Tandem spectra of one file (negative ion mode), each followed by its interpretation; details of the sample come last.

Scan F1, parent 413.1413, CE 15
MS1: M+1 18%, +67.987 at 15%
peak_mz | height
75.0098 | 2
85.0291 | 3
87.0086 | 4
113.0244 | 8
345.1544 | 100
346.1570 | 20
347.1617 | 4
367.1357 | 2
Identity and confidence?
Best ion formula, uncertain: C17H26NaO10-. Another ion of the same compound would help confirm this. Confidence 0.77. tR 5.0 min.
Fragment ions: 113.0244 C5H5O3-

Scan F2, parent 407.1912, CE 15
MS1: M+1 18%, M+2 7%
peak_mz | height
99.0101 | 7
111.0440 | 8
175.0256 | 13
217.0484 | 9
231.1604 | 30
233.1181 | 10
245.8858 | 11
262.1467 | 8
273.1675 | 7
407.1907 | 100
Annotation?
Best ion formula, uncertain: C18H31O10-. tR 5.4 min.

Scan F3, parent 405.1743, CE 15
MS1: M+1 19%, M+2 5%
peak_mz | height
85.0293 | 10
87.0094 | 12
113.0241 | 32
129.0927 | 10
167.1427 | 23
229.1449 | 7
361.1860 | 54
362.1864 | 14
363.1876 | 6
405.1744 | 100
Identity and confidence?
Best ion formula, uncertain: C18H29O10-. A better scan would help confirm this. Confidence 0.78. tR 4.8 min.
Fragment ions: 405.1744 precursor; 361.1860 C17H29O8-; 229.1449 C12H21O4-; 129.0927 C7H13O2-; 113.0241 C5H5O3-; 87.0094 C3H3O3-; 85.0293 C4H5O2-

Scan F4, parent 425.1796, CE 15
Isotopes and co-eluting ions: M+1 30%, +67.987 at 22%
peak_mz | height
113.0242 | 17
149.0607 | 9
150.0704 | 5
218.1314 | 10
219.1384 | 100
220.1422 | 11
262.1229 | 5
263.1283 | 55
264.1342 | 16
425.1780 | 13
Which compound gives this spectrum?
Ion C21H29O9-, likely [M-H]- of C21H30O9; structure open. Confidence 0.77. tR 5.2 min.
Possible structures for C21H30O9 [M-H]- (probability): gamma-CEHC Glc, Cc1c(OC2OC(CO)C(O)C(O)C2O)cc2c(c1C)OC(C)(CCC(=O)O)CC2, p=44%; not listed, p=56%
Fragment ions: 425.1780 precursor; 263.1283 C15H19O4-; 219.1384 C14H19O2-; 149.0607 C9H9O2-; 113.0242 C5H5O3-

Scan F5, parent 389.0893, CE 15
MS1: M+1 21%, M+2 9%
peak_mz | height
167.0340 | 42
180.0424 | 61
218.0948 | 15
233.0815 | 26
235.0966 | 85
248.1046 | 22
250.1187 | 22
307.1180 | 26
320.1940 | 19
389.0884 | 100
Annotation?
Best ion formula, uncertain: C16H21O9S-. A better scan would help confirm this. Confidence 0.74. tR 4.9 min.
Fragment ions: 389.0884 precursor; 307.1180 C16H19O6-; 235.0966 C13H15O4-; 233.0815 C13H13O4-; 167.0340 C8H7O4-

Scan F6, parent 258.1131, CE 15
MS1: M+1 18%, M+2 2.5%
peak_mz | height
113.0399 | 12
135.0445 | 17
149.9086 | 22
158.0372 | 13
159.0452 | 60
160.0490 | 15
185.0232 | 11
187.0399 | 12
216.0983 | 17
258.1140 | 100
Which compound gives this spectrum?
Best ion formula, uncertain: C15H16NO3-. Confidence 0.57. tR 5.1 min.
Possible structures for C15H17NO3 [M-H]- (probability): COc1cccc2c1CC(C(=O)NC1CC1)CC2=O, p=5%; Cc1cc(=O)oc2c(CN3CCCC3)c(O)ccc12, p=5%; not listed, p=90%
Fragment ions: 258.1140 precursor; 187.0399 C11H7O3-; 159.0452 C10H7O2-; 135.0445 C8H7O2-; 113.0399 C9H5-

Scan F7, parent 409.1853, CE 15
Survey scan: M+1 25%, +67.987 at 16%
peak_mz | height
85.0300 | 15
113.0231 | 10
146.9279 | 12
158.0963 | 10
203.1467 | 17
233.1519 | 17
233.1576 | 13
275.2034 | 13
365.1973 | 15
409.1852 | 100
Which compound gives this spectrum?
Best ion formula, uncertain: C21H29O8-. tR 5.6 min.

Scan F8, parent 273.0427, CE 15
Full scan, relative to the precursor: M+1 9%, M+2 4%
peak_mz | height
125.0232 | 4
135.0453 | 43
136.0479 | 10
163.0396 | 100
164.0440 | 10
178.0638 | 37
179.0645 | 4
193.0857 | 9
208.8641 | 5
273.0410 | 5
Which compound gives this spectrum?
Ion C11H13O6S-, likely [M-H]- of C11H14O6S; structure open. Class: Organic sulfuric acids and derivatives. A better scan would help confirm this. Confidence 0.92. tR 4.8 min.
Possible structures for C11H14O6S [M-H]- (probability): (2,6-dimethoxy-4-prop-2-enylphenyl) hydrogen sulfate, C=CCc1cc(OC)c(OS(=O)(=O)O)c(OC)c1, p=30%; not listed, p=70%
Fragment ions: 273.0410 precursor; 193.0857 C11H13O3-; 163.0396 C9H7O3-; 135.0453 C8H7O2-; 125.0232 C6H5O3-

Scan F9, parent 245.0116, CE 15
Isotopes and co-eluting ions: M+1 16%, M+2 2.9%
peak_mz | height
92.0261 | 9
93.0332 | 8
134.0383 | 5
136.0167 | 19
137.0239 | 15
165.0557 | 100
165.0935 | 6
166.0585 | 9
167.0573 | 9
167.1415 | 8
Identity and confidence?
Ion C9H9O6S-, likely [M-H]- of C9H10O6S; structure open. A better scan would help confirm this. Confidence 0.93. tR 4.2 min.
Possible structures for C9H10O6S [M-H]- (probability): ethyl 4-hydroxybenzoate sulfate, CCOC(=O)c1ccc(OS(=O)(=O)O)cc1, p=46%; not listed, p=54%
Fragment ions: 165.0557 C9H9O3-; 137.0239 C7H5O3-; 93.0332 C6H5O-

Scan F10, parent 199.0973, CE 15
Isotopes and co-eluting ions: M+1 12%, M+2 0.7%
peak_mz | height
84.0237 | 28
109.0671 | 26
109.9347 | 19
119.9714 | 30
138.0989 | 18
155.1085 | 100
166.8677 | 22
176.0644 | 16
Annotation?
Ion C10H15O4-, likely [M-H]- of C10H16O4; structure open. Some main peaks are unassigned, so the spectrum may be mixed. tR 5.6 min.

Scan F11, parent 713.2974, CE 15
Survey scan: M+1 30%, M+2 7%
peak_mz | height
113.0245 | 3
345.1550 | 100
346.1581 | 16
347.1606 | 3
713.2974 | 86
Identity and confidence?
Tentative formulas, best first: C31H54O14PS-, score 0.16. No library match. tR 4.7 min.

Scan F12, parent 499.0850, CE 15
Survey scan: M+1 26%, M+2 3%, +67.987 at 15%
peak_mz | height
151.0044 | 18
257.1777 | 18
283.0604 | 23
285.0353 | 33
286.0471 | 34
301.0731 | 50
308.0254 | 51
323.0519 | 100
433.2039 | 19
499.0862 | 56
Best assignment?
Ion C22H20NaO12-, likely [M+Na-2H]- of C22H22O12; structure open. Another ion of the same compound would help confirm this. Confidence 0.71. tR 5.4 min.
Fragment ions: 499.0862 precursor; 323.0519 C16H12NaO6-; 301.0731 C16H13O6-

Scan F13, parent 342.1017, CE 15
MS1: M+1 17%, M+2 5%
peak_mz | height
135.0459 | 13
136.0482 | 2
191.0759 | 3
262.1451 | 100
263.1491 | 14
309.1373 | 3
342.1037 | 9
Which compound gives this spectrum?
Best ion formula, uncertain: C15H20NO6S-. Confidence 0.64. tR 5.4 min.
Possible structures for C15H21NO6S [M-H]- (probability): O=C(CCCCc1ccc(O)c(OS(=O)(=O)O)c1)N1CCCC1 (in silico), p=14%; not listed, p=86%
Fragment ions: 342.1037 precursor; 262.1451 C15H20NO3-; 135.0459 C8H7O2-

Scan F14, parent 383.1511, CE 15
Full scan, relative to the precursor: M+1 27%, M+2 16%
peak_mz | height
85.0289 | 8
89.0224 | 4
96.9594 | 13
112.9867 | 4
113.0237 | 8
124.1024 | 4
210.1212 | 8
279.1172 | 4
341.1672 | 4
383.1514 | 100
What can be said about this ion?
The ion is C19H27O6S-. A better scan would help confirm this. tR 4.8 min.

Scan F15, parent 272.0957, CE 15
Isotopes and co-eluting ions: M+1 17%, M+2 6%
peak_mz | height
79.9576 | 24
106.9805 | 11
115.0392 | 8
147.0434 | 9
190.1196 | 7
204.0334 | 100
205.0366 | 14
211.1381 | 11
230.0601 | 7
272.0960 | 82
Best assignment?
Losses from the precursor: C5H8 to 204.0334. Tentative formulas, best first: C12H18NO4S-, score 0.58. The first would be C12H19NO4S as [M-H]-. Assuming C12H18NO4S-: main product ions: 204.0334 C7H10NO4S-, 115.0392 C5H7O3-, 106.9805 C2H3O3S-. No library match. tR 5.3 min.

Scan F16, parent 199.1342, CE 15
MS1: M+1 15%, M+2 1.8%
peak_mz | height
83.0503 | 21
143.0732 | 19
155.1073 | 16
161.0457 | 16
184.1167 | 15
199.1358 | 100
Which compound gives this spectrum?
The ion is C11H19O3-. tR 5.2 min.

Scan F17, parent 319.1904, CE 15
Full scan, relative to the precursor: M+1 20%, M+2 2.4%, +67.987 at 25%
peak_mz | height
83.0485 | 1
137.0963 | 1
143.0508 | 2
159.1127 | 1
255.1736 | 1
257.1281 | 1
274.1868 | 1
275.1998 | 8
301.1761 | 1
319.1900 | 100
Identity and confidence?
Best ion formula, uncertain: C19H27O4-. Confidence 0.68. tR 4.8 min.
Fragment ions: 319.1900 precursor; 275.1998 C18H27O2-; 255.1736 C18H23O-; 143.0508 C10H7O-; 137.0963 C9H13O-

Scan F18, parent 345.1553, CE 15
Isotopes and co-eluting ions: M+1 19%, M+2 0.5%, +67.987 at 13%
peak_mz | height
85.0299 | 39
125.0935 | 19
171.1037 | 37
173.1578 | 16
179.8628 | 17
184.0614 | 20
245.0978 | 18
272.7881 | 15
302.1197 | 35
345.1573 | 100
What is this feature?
Best ion formula, uncertain: C16H25O8-. A better scan would help confirm this. tR 4.6 min.

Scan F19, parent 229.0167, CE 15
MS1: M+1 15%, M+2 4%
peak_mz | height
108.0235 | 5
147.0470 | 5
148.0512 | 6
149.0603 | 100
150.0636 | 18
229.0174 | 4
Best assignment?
Ion C9H9O5S-, likely [M-H]- of C9H10O5S; structure open. A better scan would help confirm this. Confidence 0.92. tR 5.1 min.
Possible structures for C9H10O5S [M-H]- (probability): [2-hydroxy-5-(prop-2-en-1-yl)phenyl]oxidanesulfonic acid, C=CCc1ccc(O)c(OS(=O)(=O)O)c1, p=28%; 4-allylpyrocatechol sulfate, C=CCc1ccc(OS(=O)(=O)O)c(O)c1, p=13%; not listed, p=59%
Fragment ions: 229.0174 precursor; 149.0603 C9H9O2-

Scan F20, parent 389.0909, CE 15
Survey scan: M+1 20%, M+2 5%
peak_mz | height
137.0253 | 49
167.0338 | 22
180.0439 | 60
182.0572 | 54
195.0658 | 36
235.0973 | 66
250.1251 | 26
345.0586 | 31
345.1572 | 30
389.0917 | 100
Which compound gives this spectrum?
No confident formula. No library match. tR 4.5 min.

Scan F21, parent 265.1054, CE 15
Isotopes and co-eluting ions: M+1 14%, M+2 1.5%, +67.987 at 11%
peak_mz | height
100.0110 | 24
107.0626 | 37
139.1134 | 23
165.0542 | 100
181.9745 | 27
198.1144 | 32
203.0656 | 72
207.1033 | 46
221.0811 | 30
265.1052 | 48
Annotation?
The ion is C12H18NaO5-. Another ion of the same compound would help confirm this. tR 5.4 min.

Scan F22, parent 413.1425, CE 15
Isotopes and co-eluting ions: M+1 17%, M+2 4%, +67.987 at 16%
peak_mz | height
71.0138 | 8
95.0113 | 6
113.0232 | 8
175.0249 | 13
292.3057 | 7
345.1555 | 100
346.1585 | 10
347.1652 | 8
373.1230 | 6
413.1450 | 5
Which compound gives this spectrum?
Ion C17H26NaO10-, likely [M-H+HCOONa]- of C16H26O8; structure open. Another ion of the same compound would help confirm this. Confidence 0.88. tR 4.4 min.
Fragment ions: 413.1450 precursor; 175.0249 C6H7O6-; 95.0113 C3H4NaO2-; 71.0138 C3H3O2-

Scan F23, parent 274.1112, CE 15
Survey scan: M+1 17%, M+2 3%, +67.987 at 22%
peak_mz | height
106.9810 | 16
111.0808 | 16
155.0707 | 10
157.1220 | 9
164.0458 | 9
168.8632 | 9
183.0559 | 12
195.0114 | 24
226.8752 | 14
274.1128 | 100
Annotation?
Tentative formulas, best first: C12H20NO4S-, score 0.10. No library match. tR 5.5 min.

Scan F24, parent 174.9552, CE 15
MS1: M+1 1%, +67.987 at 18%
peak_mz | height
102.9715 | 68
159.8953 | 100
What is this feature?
The ion is CH5O6P2-. A better scan would help confirm this. Some main peaks are unassigned, so the spectrum may be mixed. tR 5.1 min.

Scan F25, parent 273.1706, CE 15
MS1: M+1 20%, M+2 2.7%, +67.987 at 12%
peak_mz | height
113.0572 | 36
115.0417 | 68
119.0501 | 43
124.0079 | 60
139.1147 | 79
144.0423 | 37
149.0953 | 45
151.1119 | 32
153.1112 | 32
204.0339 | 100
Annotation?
The ion is C14H25O5-. A better scan would help confirm this. Some main peaks are unassigned, so the spectrum may be mixed. tR 5.3 min.

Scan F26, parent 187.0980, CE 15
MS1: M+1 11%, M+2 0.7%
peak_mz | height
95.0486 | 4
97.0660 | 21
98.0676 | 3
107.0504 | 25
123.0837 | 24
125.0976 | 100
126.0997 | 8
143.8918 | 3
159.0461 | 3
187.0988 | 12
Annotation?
Ion C9H15O4-, likely [M-H]- of C9H16O4; structure open. A better scan would help confirm this. Confidence 0.87. tR 4.3 min.
Possible structures for C9H16O4 [M-H]- (probability): Azelaic acid, O=C(O)CCCCCCCC(=O)O, p=31%; not listed, p=69%
Fragment ions: 187.0988 precursor; 125.0976 C8H13O-; 107.0504 C7H7O-; 97.0660 C6H9O-

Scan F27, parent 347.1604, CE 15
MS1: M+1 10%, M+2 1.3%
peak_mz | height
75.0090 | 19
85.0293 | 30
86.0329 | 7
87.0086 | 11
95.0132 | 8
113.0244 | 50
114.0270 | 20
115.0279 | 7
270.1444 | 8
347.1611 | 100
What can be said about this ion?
No confident formula. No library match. tR 4.7 min.

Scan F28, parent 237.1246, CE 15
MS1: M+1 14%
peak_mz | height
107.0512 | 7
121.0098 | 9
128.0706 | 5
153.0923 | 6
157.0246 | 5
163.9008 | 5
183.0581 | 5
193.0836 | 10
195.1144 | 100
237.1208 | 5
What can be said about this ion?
Ion C12H17N2O3-, likely [M-H]- of C12H18N2O3; structure open. A better scan would help confirm this. Confidence 0.76. tR 4.5 min.
Possible structures for C12H18N2O3 [M-H]- (probability): CC(=O)NC(CCCCn1cccc1)C(=O)O (in silico), p=14%; not listed, p=86%
Fragment ions: 195.1144 C10H15N2O2-; 153.0923 C9H13O2-; 128.0706 C6H10NO2-; 107.0512 C7H7O-

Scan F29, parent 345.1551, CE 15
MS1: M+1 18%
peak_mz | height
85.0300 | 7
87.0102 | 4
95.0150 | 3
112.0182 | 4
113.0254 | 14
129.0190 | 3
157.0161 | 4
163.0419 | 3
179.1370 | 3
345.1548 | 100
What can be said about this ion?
Ion C16H25O8-, likely [M-H]- of C16H26O8; structure open. Confidence 0.78. tR 5.3 min.
Fragment ions: 345.1548 precursor; 129.0190 C5H5O4-; 113.0254 C5H5O3-; 95.0150 C5H3O2-; 87.0102 C3H3O3-; 85.0300 C4H5O2-

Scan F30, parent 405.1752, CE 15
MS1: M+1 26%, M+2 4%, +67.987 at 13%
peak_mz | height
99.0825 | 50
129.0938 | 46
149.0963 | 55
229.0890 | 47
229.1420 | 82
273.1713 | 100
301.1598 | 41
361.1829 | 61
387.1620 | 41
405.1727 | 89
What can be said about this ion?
Tentative formulas, best first: C20H23F2N4O3-, score 0.72. The first would be C20H24F2N4O3 as [M-H]-. Assuming C20H23F2N4O3-: main product ions: 387.1620 C20H21F2N4O2-, 361.1829 C19H23F2N4O-, 149.0963 C10H13O-, 99.0825 C6H11O-. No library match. tR 5.6 min.

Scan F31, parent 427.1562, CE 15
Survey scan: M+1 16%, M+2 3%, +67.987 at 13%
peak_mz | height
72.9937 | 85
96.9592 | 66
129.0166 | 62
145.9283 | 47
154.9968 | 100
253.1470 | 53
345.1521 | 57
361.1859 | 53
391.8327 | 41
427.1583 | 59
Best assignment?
Best ion formula, uncertain: C18H28NaO10-. Another ion of the same compound would help confirm this. tR 4.8 min.

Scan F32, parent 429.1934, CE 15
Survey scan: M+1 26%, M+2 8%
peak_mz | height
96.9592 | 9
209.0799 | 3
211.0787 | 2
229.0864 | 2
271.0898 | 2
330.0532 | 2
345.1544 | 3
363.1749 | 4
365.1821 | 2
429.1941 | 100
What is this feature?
No confident formula. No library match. tR 4.9 min.

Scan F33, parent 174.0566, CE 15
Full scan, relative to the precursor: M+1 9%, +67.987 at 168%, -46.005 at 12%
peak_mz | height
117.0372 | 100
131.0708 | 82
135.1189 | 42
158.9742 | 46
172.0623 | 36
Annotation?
Best ion formula, uncertain: C10H8NO2-. A better scan would help confirm this. Some main peaks are unassigned, so the spectrum may be mixed. tR 4.6 min.

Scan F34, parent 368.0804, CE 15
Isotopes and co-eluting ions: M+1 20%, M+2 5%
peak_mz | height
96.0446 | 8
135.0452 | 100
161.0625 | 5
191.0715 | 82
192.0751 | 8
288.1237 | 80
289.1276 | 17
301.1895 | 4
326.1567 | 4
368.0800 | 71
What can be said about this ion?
Losses from the precursor: SO3 to 288.1237. Tentative formulas, best first: C16H18NO7S-, score 0.72. The first would be C16H19NO7S as [M-H]-. Assuming C16H18NO7S-: main product ions: 288.1237 C16H18NO4-, 191.0715 C11H11O3-, 135.0452 C8H7O2-, 96.0446 C5H6NO-. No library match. tR 4.6 min.

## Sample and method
MS platform: Waters SYNAPT G2-S
